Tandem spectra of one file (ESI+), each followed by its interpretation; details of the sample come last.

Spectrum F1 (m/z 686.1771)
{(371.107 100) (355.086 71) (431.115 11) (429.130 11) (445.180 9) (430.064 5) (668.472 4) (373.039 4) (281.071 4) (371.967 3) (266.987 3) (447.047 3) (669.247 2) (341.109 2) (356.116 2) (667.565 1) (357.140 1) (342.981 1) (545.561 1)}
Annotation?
Reads as siloxane background ion. This scan alone may not settle the call. Observed at 41.6 min.

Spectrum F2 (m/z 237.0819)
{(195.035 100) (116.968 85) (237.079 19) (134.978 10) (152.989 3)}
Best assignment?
Reads as calcium adduct ion (CaC8H21O3S+). Observed at 41.4 min.

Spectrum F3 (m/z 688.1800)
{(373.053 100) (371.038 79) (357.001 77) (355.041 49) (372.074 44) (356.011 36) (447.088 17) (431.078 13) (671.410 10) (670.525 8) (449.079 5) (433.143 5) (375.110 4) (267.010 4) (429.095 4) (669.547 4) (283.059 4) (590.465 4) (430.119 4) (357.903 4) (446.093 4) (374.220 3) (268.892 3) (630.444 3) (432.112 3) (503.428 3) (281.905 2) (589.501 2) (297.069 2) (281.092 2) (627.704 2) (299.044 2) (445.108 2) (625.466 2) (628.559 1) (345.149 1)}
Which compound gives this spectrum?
Reads as siloxane background ion. This scan alone may not settle the call. Observed at 41.7 min.

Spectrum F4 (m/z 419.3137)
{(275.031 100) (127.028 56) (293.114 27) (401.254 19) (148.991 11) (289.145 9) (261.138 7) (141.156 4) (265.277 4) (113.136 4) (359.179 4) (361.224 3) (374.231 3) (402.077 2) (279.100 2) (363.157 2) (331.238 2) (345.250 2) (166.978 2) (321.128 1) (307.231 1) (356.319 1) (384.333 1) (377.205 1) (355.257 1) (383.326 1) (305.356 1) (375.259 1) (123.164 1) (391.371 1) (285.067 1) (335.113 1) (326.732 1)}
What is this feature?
Tentative composition C26H43O4+. This scan alone may not settle the call. Some main peaks are unassigned, so the spectrum may be mixed. Observed at 41.8 min.

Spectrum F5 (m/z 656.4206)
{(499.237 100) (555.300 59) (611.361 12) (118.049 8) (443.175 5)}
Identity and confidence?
By mass alone: 118.049 C4H8NO3+. Candidate ion formulas, none certain: C31H62NO13+ 0.21. Observed at 41.5 min.

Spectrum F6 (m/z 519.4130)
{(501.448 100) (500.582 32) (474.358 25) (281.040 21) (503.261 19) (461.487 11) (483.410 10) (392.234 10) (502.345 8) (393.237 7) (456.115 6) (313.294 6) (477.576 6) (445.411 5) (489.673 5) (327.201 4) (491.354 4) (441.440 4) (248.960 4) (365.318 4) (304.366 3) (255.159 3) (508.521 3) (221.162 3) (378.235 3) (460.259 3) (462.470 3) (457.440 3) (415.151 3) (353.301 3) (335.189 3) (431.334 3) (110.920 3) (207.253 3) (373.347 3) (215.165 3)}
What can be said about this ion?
Tentative composition C31H55N2O4+. Another ion of the same compound would help confirm this. Some main peaks are unassigned, so the spectrum may be mixed. Observed at 41.2 min.

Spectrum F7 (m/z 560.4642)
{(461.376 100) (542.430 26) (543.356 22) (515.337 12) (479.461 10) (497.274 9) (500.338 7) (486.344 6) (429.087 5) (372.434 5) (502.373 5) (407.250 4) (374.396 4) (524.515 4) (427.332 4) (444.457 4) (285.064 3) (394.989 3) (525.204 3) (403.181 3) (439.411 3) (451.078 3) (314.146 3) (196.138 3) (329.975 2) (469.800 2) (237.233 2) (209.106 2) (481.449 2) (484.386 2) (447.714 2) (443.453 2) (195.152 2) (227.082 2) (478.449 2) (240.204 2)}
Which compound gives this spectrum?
Candidate ion formulas, none certain: C35H62NO4+ 0.13. Observed at 41.5 min.

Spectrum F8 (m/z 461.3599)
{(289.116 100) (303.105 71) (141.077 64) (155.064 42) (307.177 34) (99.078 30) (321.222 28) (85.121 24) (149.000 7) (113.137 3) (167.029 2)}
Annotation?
Tentative composition C29H49O4+. Another ion of the same compound would help confirm this. Some main peaks are unassigned, so the spectrum may be mixed. Observed at 41.9 min.

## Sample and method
Species: Mus musculus
Mass spectrometer: LTQ Orbitrap Velos
Study design: Mouse lungs were collected after infection with wild-type H7N9 influenza virus, mutant H7N9 viruses or mock inoculum. Lipidomics was measured at 1, 2, 4 and 7 days post infection to follow the host lipid response over time.
Method: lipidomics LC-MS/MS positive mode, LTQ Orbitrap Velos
Material: lung
Time: 7 days
Dataset: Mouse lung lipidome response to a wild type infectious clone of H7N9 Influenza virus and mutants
